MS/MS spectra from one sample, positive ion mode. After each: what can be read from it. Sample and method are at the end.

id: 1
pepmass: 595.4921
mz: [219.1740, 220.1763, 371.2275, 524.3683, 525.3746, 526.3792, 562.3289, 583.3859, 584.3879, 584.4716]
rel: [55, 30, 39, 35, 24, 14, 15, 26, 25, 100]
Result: Best ion formula, uncertain: C36H67O6+. Another ion of the same compound would help confirm this. Much of the strong signal is not assigned to this ion. Eluted at 2.5 min.

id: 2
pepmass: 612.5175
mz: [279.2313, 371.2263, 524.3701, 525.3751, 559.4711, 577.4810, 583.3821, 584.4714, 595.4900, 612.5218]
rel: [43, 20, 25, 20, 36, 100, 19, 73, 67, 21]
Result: Likely formula C36H66O6 ([M+NH4]+, ion C36H70NO6+). Eluted at 2.5 min.
Annotated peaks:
- 612.5218 C36H70NO6+ (precursor)
- 595.4900 C36H67O6+ (loss of NH3)
- 577.4810 C36H65O5+ (loss of H2O + NH3)
- 559.4711 C36H63O4+ (loss of 2 H2O + NH3)
- 279.2313 C18H31O2+

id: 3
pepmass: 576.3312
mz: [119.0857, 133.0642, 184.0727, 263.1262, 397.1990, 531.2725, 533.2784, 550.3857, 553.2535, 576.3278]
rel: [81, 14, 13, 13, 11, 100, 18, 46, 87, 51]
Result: Losses from the precursor: C2H7N to 531.2725. By mass alone: 119.0857 C9H11+. Eluted at 2.6 min.

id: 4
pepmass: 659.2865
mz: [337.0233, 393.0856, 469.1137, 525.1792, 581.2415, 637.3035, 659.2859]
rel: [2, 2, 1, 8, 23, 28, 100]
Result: Best ion formula, uncertain: C33H50NaO8P2+. Eluted at 2.6 min.
Ranked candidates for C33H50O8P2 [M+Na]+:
- CC(C)(C)c1ccc(OP2(=O)OCC3(CO2)COP(=O)(Oc2ccc(C(C)(C)C)cc2C(C)(C)C)OC3)c(C(C)(C)C)c1: 48%
- something else: 52%

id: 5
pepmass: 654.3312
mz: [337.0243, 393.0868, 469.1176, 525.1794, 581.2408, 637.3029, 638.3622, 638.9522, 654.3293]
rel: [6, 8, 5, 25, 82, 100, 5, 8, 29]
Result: [M+NH4]+ of C33H50O8P2; best candidate, uncertain: CC(C)(C)c1ccc(OP2(=O)OCC3(CO2)COP(=O)(Oc2ccc(C(C)(C)C)cc2C(C)(C)C)OC3)c(C(C)(C)C)c1. Eluted at 2.7 min.
Annotated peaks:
- 654.3293 C33H54NO8P2+ (precursor)
- 637.3029 C33H51O8P2+ (loss of NH3)
- 581.2408 C29H43O8P2+ (loss of C4H11N)
- 525.1794 C25H35O8P2+ (loss of C8H19N)
- 469.1176 C21H27O8P2+ (loss of C12H27N)
- 393.0868 C15H23O8P2+
Ranked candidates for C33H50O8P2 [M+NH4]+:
- CC(C)(C)c1ccc(OP2(=O)OCC3(CO2)COP(=O)(Oc2ccc(C(C)(C)C)cc2C(C)(C)C)OC3)c(C(C)(C)C)c1: 63%
- something else: 37%

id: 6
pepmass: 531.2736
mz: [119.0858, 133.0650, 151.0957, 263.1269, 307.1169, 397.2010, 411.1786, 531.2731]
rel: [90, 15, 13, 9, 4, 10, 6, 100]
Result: Best ion formula, uncertain: C33H39O6+. Another ion of the same compound would help confirm this. Eluted at 2.8 min.
Annotated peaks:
- 531.2731 C33H39O6+ (precursor)
- 411.1786 C24H27O6+ (loss of C9H12)
- 397.2010 C24H29O5+ (loss of C9H10O)
- 307.1169 C16H19O6+
- 263.1269 C15H19O4+
- 151.0957 C6H15O4+
- 133.0650 C9H9O+
- 119.0858 C9H11+

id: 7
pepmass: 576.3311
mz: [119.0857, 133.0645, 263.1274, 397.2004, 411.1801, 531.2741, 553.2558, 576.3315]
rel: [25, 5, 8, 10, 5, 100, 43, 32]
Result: Losses from the precursor: C2H7N to 531.2741. By mass alone: 119.0857 C9H11+. Eluted at 2.8 min.

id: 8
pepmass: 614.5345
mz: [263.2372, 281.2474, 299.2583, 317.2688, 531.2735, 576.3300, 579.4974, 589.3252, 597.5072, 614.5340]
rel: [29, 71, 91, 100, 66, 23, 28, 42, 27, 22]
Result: Best ion formula, uncertain: C36H72NO6+. Eluted at 2.8 min.
Annotated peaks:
- 614.5340 C36H72NO6+ (precursor)
- 597.5072 C36H69O6+ (loss of NH3)
- 579.4974 C36H67O5+ (loss of H2O + NH3)
- 317.2688 C18H37O4+
- 299.2583 C18H35O3+
- 281.2474 C18H33O2+
- 263.2372 C18H31O+

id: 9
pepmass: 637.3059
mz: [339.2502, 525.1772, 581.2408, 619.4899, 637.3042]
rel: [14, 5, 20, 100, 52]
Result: Best ion formula, uncertain: C33H51O8P2+. Another ion of the same compound would help confirm this. Much of the strong signal is not assigned to this ion. Eluted at 2.8 min.

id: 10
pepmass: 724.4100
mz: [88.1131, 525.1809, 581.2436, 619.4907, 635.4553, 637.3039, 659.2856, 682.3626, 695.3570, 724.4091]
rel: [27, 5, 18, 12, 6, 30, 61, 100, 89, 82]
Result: Losses from the precursor: C3H6 to 682.3626. By mass alone: 88.1131 C5H14N+. Eluted at 2.8 min.

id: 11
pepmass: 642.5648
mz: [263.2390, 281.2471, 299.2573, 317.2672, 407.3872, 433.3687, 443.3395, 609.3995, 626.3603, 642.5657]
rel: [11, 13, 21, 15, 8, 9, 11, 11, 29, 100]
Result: Best ion formula, uncertain: C38H76NO6+. Eluted at 3.0 min.

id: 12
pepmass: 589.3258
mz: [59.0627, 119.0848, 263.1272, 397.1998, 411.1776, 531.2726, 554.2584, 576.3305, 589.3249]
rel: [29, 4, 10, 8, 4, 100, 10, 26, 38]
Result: Best ion formula, uncertain: C35H45N2O6+. Another ion of the same compound would help confirm this. Eluted at 3.1 min.
Annotated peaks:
- 589.3249 C35H45N2O6+ (precursor)
- 531.2726 C33H39O6+ (loss of C2H6N2)
- 411.1776 C24H27O6+ (loss of C11H18N2)
- 397.1998 C24H29O5+ (loss of C11H16N2O)
- 263.1272 C15H19O4+
- 119.0848 C9H11+

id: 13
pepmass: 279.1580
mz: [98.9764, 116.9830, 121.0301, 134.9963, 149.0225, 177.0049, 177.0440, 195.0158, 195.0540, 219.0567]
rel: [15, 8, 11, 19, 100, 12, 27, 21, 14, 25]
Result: Likely formula C16H22O4 ([M+H]+, ion C16H23O4+). Eluted at 3.5 min.

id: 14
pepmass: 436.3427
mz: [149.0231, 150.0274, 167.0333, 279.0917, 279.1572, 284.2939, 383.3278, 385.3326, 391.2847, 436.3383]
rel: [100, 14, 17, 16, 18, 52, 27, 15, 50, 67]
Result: Best ion formula, uncertain: C26H46NO4+. Likely class: Benzene and substituted derivatives. Eluted at 3.5 min.
Annotated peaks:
- 436.3383 C26H46NO4+ (precursor)
- 391.2847 C24H39O4+ (loss of C2H7N)
- 284.2939 C18H38NO+ (loss of C8H8O3)
- 279.1572 C16H23O4+ (loss of C10H23N)
- 167.0333 C8H7O4+
- 149.0231 C8H5O3+

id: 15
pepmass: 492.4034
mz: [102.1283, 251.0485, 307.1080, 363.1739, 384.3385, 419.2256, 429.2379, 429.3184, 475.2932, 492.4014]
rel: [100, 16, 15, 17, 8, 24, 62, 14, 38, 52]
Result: Composition C30H54NO4+; not identified further. A better scan would help confirm this. Eluted at 3.6 min.

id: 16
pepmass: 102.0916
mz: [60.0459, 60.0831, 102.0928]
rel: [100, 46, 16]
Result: Best ion formula, uncertain: C5H12NO+. Much of the strong signal is not assigned to this ion. Eluted at 3.6 min.

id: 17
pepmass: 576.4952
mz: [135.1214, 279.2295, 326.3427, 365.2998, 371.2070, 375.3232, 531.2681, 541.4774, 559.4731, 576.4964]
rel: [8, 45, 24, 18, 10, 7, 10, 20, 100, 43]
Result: Composition C36H66NO4+; not identified further. A better scan would help confirm this. Eluted at 4.3 min.
Annotated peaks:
- 576.4964 C36H66NO4+ (precursor)
- 559.4731 C36H63O4+ (loss of NH3)
- 375.3232 C25H43O2+
- 326.3427 C21H44NO+

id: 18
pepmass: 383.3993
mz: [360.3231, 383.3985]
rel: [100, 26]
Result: Composition C24H51N2O+; not identified further. A better scan would help confirm this. Much of the strong signal is not assigned to this ion. Eluted at 4.5 min.

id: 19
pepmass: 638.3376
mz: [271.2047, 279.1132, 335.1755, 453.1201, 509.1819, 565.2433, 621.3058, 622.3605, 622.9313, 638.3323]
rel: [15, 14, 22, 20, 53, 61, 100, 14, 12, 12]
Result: Best ion formula, uncertain: C33H54NO7P2+. Eluted at 4.8 min.
Annotated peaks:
- 638.3323 C33H54NO7P2+ (precursor)
- 621.3058 C33H51O7P2+ (loss of NH3)
- 565.2433 C29H43O7P2+ (loss of C4H11N)
- 509.1819 C25H35O7P2+ (loss of C8H19N)
- 453.1201 C21H27O7P2+ (loss of C12H27N)
- 271.2047 C19H27O+
Ranked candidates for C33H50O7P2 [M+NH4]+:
- CC(C)(C)c1ccc(OP2OCC3(CO2)COP(=O)(Oc2ccc(C(C)(C)C)cc2C(C)(C)C)OC3)c(C(C)(C)C)c1: 39%
- something else: 61%

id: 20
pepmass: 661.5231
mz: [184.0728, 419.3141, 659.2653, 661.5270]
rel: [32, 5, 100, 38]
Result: Best ion formula, uncertain: C36H74N2O6P+. Much of the strong signal is not assigned to this ion. Eluted at 5.0 min.

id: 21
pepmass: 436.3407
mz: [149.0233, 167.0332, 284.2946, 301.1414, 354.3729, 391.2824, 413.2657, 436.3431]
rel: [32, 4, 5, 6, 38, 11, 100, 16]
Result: Composition C26H46NO4+; not identified further. A better scan would help confirm this. Much of the strong signal is not assigned to this ion. Eluted at 5.1 min.

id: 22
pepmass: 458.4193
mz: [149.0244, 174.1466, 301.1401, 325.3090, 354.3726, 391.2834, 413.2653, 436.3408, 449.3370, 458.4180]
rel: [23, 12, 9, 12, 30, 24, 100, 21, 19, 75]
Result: Composition C27H56NO4+; not identified further. A better scan would help confirm this. Much of the strong signal is not assigned to this ion. Eluted at 5.1 min.

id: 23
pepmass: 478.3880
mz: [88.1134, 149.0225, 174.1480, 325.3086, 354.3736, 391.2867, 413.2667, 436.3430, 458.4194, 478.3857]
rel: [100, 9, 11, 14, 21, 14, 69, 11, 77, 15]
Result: Best ion formula, uncertain: C29H52NO4+. A better scan would help confirm this. Eluted at 5.1 min.

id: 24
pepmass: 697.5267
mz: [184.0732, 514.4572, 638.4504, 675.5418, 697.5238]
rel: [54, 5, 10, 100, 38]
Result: Best ion formula, uncertain: C37H75N2NaO6P+. A better scan would help confirm this. Eluted at 5.1 min.

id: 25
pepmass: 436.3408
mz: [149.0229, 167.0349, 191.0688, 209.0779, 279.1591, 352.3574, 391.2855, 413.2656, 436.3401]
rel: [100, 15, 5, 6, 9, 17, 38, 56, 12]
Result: Likely formula C26H42O4 ([M+NH4]+, ion C26H46NO4+). A better scan would help confirm this. Eluted at 5.4 min.
Annotated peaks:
- 436.3401 C26H46NO4+ (precursor)
- 391.2855 C24H39O4+ (loss of C2H7N)
- 352.3574 C23H46NO+ (loss of C3O3)
- 279.1591 C16H23O4+ (loss of C10H23N)
- 191.0688 C11H11O3+
- 167.0349 C8H7O4+
- 149.0229 C8H5O3+

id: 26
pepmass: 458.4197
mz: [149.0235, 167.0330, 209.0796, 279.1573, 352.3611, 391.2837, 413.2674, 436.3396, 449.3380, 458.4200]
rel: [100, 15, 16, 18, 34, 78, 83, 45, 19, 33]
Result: Best ion formula, uncertain: C27H56NO4+. A better scan would help confirm this. Much of the strong signal is not assigned to this ion. Eluted at 5.4 min.

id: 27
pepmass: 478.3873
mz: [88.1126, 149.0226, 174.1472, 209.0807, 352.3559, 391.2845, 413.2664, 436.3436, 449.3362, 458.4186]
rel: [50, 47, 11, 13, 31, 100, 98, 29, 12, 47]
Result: Best ion formula, uncertain: C29H52NO4+. A better scan would help confirm this. Eluted at 5.4 min.
Annotated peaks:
- 436.3436 C26H46NO4+ (loss of C3H6)
- 391.2845 C24H39O4+ (loss of C5H13N)
- 352.3559 C23H46NO+ (loss of C6H6O3)
- 209.0807 C11H13O4+
- 149.0226 C8H5O3+
- 88.1126 C5H14N+

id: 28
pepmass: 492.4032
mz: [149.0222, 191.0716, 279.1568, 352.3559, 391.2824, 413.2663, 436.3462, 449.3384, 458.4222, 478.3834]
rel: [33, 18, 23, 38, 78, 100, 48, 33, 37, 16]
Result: Best ion formula, uncertain: C30H54NO4+. The call may need more than this one scan. Eluted at 5.4 min.

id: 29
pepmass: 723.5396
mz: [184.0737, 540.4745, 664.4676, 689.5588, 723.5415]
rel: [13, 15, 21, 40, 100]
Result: Composition C39H77N2NaO6P+; not identified further. Eluted at 5.6 min.
Annotated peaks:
- 723.5415 C39H77N2NaO6P+ (precursor)
- 664.4676 C36H68NNaO6P+ (loss of C3H9N)

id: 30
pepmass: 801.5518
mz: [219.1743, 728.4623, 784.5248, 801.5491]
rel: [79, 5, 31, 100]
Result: [M+NH4]+ of C48H69N3O6; best candidate, uncertain: Irganox 3114, CC(C)(C)c1cc(Cn2c(=O)n(Cc3cc(C(C)(C)C)c(O)c(C(C)(C)C)c3)c(=O)n(Cc3cc(C(C)(C)C)c(O)c(C(C)(C)C)c3)c2=O)cc(C(C)(C)C)c1O. Likely class: Benzene and substituted derivatives. Eluted at 5.8 min.
Annotated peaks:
- 801.5491 C48H73N4O6+ (precursor)
- 784.5248 C48H70N3O6+ (loss of NH3)
- 728.4623 C44H62N3O6+ (loss of C4H11N)
- 219.1743 C15H23O+
Ranked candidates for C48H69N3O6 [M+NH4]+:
- Irganox 3114, CC(C)(C)c1cc(Cn2c(=O)n(Cc3cc(C(C)(C)C)c(O)c(C(C)(C)C)c3)c(=O)n(Cc3cc(C(C)(C)C)c(O)c(C(C)(C)C)c3)c2=O)cc(C(C)(C)C)c1O: 66%
- something else: 34%

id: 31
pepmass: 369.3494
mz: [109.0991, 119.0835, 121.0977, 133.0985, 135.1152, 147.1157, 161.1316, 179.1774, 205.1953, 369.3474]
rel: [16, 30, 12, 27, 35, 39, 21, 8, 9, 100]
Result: No confident match or formula. Eluted at 6.3 min.

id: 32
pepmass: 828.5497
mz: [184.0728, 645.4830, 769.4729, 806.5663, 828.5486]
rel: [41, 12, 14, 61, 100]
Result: Best ion formula, uncertain: C46H80NNaO8P+. Likely class: Glycerophospholipids. Eluted at 6.3 min.
Annotated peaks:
- 828.5486 C46H80NNaO8P+ (precursor)
- 769.4729 C43H71NaO8P+ (loss of C3H9N)

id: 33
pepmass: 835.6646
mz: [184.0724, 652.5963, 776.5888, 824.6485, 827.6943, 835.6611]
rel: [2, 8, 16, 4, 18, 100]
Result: Composition C47H93N2NaO6P+; not identified further. Eluted at 8.2 min.
Annotated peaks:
- 835.6611 C47H93N2NaO6P+ (precursor)
- 776.5888 C44H84NNaO6P+ (loss of C3H9N)

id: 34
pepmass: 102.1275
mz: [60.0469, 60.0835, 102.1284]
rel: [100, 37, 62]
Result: Best ion formula, uncertain: C6H16N+. Much of the strong signal is not assigned to this ion. Eluted at 8.3 min.

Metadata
Source: Homo sapiens
Material: plasma
Project: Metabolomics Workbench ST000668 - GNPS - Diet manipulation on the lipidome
